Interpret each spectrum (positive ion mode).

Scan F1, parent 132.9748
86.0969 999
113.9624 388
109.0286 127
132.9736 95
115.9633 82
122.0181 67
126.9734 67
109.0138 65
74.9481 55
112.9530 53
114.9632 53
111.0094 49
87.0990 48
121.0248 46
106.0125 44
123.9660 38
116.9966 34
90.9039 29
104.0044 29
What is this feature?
No formula scored well. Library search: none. Elutes at 14.9 min.

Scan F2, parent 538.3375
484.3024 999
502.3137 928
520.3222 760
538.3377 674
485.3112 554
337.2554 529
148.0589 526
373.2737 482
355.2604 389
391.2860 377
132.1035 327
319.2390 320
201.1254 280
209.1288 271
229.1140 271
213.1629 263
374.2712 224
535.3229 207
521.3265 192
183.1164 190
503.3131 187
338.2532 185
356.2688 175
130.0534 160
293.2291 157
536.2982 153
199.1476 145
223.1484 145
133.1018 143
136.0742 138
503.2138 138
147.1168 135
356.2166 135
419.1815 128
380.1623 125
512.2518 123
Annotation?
Likely Glu-CA, CC(CCC(=O)NC(CCC(=O)O)C(=O)O)C1CCC2C3C(O)CC4CC(O)CCC4(C)C3CC(O)C12C or a close isomer (C29H47NO8, [M+H]+). Likely class: Steroids and steroid derivatives. Estimated probability 0.79. Elutes at 4.8 min.
Candidates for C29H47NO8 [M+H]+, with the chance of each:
  0.19 Glu-CA, CC(CCC(=O)NC(CCC(=O)O)C(=O)O)C1CCC2C3C(O)CC4CC(O)CCC4(C)C3CC(O)C12C
  0.81 not listed
Peak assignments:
  m/z 133.1018 C10H13+
  m/z 136.0742 C8H10NO+
  m/z 147.1168 C11H15+
  m/z 148.0589 C5H10NO4+
  m/z 183.1164 C14H15+
  m/z 199.1476 C15H19+
  m/z 201.1254 C14H17O+
  m/z 213.1629 C16H21+
  m/z 223.1484 C17H19+
  m/z 293.2291 C15H33O5+
  m/z 337.2554 C17H37O6+
  m/z 338.2532 C16H36NO6+
  m/z 355.2604 C24H35O2+
  m/z 373.2737 C24H37O3+
  m/z 484.3024 C29H42NO5+ (3 H2O lost)
  m/z 502.3137 C29H44NO6+ (2 H2O lost)
  m/z 520.3222 C29H46NO7+ (H2O lost)
  m/z 538.3377 C29H48NO8+ (precursor)

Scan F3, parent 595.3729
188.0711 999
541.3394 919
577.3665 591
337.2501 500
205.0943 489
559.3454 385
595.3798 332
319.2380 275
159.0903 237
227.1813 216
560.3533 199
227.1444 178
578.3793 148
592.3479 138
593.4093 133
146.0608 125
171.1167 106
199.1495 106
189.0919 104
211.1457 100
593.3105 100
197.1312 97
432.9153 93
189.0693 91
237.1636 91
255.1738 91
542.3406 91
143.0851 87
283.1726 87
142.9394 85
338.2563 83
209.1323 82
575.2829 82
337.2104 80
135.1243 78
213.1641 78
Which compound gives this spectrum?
[M+H]+ of C35H50N2O6; best candidate, uncertain: Trp-CA, CC(CCC(=O)NC(Cc1c[nH]c2ccccc12)C(=O)O)C1CCC2C3C(O)CC4CC(O)CCC4(C)C3CC(O)C12C. Likely class: Steroids and steroid derivatives. Estimated probability 0.67. Elutes at 6.0 min.
Candidates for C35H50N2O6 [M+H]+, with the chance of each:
  0.67 Trp-CA, CC(CCC(=O)NC(Cc1c[nH]c2ccccc12)C(=O)O)C1CCC2C3C(O)CC4CC(O)CCC4(C)C3CC(O)C12C
  0.04 CC(CCC(=O)n1cc(CC(N)C(=O)O)c2ccccc21)C1CCC2C3C(O)CC4CC(O)CCC4(C)C3CC(O)C12C
  0.29 not listed
Peak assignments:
  m/z 143.0851 C11H11+
  m/z 159.0903 C10H11N2+
  m/z 171.1167 C13H15+
  m/z 188.0711 C11H10NO2+
  m/z 189.0693 C15H9+
  m/z 197.1312 C15H17+
  m/z 205.0943 C11H13N2O2+
  m/z 209.1323 C16H17+
  m/z 211.1457 C16H19+
  m/z 213.1641 C16H21+
  m/z 237.1636 C18H21+
  m/z 255.1738 C18H23O+
  m/z 337.2104 C18H29N2O4+
  m/z 337.2501 C24H33O+
  m/z 541.3394 C35H45N2O3+ (3 H2O lost)
  m/z 559.3454 C35H47N2O4+ (2 H2O lost)

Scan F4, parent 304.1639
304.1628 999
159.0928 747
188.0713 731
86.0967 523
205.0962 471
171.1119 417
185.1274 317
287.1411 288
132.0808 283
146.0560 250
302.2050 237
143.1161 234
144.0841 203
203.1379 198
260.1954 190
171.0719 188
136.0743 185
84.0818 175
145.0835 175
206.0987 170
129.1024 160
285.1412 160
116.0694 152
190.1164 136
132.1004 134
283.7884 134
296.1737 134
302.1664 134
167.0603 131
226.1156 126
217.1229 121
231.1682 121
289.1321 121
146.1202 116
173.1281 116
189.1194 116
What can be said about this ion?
Composition C16H22N3O3+; not identified further. Likely class: Carboxylic acids and derivatives. Estimated probability 0.96. Elutes at 2.2 min.
Peak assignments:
  m/z 86.0967 C5H12N+
  m/z 116.0694 C5H10NO2+
  m/z 129.1024 C6H13N2O+
  m/z 132.0808 C9H10N+
  m/z 132.1004 C6H14NO2+
  m/z 136.0743 C8H10NO+
  m/z 143.1161 C7H15N2O+
  m/z 146.0560 C4H8N3O3+
  m/z 167.0603 C11H7N2+
  m/z 171.1119 C8H15N2O2+
  m/z 173.1281 C8H17N2O2+
  m/z 185.1274 C9H17N2O2+
  m/z 188.0713 C11H10NO2+
  m/z 190.1164 C7H16N3O3+
  m/z 205.0962 C11H13N2O2+ (C5H9NO lost)
  m/z 217.1229 C14H17O2+ (C2H5N3O lost)
  m/z 226.1156 C10H16N3O3+ (C6H6 lost)
  m/z 304.1628 C16H22N3O3+ (precursor)

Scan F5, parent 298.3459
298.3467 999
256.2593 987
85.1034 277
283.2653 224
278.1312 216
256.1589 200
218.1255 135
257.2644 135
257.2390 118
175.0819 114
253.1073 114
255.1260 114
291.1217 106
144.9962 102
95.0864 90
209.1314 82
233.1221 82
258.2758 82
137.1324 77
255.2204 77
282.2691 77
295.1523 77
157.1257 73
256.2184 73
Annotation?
Fragments with one fitting formula: 95.0864 C7H11+. No formula scored well. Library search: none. Elutes at 9.3 min.

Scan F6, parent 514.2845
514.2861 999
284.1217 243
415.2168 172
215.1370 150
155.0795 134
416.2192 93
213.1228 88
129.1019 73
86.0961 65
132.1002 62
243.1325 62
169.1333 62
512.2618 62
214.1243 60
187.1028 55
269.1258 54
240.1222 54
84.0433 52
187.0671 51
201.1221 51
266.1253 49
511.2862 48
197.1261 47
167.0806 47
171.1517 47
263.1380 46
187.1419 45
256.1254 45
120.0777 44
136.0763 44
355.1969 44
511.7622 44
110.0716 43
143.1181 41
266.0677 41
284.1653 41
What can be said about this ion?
Ion C23H40N5O8+, likely [M+H]+ of C23H39N5O8; structure open. A better scan would help confirm this. Estimated probability 0.86. Elutes at 2.2 min.
Peak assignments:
  m/z 84.0433 C4H6NO+
  m/z 86.0961 C5H12N+
  m/z 110.0716 C5H8N3+
  m/z 129.1019 C6H13N2O+
  m/z 132.1002 C6H14NO2+
  m/z 136.0763 C8H10NO+
  m/z 143.1181 C7H15N2O+
  m/z 167.0806 C8H11N2O2+
  m/z 169.1333 C9H17N2O+
  m/z 201.1221 C9H17N2O3+
  m/z 213.1228 C10H17N2O3+
  m/z 215.1370 C10H19N2O3+
  m/z 243.1325 C11H19N2O4+
  m/z 263.1380 C14H19N2O3+
  m/z 284.1217 C12H18N3O5+
  m/z 415.2168 C18H31N4O7+ (C5H9NO lost)
  m/z 416.2192 C22H30N3O5+ (CH10N2O3 lost)
  m/z 514.2861 C23H40N5O8+ (precursor)

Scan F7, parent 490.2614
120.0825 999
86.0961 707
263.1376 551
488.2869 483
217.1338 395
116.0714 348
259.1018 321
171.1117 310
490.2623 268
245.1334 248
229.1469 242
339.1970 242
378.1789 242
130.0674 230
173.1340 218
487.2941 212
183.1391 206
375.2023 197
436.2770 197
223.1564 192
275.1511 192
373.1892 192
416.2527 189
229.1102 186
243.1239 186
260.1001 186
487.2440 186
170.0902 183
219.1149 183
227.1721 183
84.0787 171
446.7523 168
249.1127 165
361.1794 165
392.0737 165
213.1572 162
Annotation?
Fragments with one fitting formula: 116.0714 C5H10NO2+, 86.0961 C5H12N+. Possible markers: 86.0961 (leucine or isoleucine immonium). No formula scored well. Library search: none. Elutes at 3.0 min.

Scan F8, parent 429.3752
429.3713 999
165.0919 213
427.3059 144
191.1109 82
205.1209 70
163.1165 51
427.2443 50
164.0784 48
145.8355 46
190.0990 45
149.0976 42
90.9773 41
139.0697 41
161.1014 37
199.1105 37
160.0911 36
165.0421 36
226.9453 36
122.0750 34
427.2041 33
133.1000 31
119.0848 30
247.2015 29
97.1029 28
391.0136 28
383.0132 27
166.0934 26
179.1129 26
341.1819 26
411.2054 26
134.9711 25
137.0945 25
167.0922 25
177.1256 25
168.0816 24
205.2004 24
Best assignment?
Fragments with one fitting formula: 119.0848 C9H11+. No formula scored well. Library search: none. Elutes at 13.5 min.

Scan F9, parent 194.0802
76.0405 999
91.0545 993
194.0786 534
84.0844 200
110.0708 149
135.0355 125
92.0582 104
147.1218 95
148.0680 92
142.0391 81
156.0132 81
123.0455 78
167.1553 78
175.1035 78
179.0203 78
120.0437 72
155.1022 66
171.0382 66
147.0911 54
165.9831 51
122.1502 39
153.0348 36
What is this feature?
Composition C10H12NO3+; not identified further. A better scan would help confirm this. Elutes at 2.2 min.

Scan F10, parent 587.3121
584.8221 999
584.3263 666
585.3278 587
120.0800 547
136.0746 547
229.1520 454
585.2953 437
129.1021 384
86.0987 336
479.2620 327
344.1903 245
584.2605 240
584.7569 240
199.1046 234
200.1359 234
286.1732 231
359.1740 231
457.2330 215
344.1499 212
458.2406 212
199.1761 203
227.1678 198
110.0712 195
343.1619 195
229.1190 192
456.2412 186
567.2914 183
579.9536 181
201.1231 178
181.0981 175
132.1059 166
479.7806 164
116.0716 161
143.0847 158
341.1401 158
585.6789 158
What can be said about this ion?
Fragments with one fitting formula: 143.0847 C11H11+, 120.0800 C8H10N+. Possible markers: 120.0800 (phenylalanine immonium). No formula scored well. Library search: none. Elutes at 3.0 min.

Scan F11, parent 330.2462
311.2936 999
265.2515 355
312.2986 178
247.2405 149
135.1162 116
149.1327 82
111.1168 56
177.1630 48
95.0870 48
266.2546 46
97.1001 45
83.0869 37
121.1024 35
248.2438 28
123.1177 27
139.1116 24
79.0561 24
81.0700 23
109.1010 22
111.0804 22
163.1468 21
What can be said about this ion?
Fragments with one fitting formula: 111.1168 C8H15+. No formula scored well. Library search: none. Elutes at 10.5 min.

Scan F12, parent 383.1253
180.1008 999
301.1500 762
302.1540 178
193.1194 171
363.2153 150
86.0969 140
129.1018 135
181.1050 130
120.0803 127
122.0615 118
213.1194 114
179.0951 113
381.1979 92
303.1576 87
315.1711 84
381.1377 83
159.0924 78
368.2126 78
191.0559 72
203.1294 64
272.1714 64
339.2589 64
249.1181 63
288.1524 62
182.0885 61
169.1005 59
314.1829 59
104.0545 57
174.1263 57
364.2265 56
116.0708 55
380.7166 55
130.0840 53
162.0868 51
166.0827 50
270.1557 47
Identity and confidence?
Fragments with one fitting formula: 169.1005 C13H13+, 120.0803 C8H10N+, 116.0708 C5H10NO2+, 86.0969 C5H12N+. No formula scored well. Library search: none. Elutes at 3.0 min.

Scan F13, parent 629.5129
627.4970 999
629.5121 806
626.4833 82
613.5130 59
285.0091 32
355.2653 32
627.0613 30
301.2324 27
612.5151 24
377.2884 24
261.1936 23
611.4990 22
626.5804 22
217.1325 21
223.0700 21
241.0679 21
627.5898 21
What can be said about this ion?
Best ion formula, uncertain: C38H70NaO5+. Another ion of the same compound would help confirm this. Elutes at 13.3 min.

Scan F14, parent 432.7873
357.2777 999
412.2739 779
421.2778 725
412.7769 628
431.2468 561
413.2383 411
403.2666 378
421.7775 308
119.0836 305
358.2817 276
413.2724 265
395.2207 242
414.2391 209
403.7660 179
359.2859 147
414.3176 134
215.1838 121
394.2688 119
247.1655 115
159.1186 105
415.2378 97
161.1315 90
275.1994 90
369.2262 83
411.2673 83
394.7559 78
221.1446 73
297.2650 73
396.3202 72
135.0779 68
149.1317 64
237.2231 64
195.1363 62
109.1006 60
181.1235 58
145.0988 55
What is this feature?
Fragments with one fitting formula: 161.1315 C12H17+, 149.1317 C11H17+, 109.1006 C8H13+. No formula scored well. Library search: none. Elutes at 6.7 min.

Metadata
Sample origin: Mus musculus
MS platform: maXis
Study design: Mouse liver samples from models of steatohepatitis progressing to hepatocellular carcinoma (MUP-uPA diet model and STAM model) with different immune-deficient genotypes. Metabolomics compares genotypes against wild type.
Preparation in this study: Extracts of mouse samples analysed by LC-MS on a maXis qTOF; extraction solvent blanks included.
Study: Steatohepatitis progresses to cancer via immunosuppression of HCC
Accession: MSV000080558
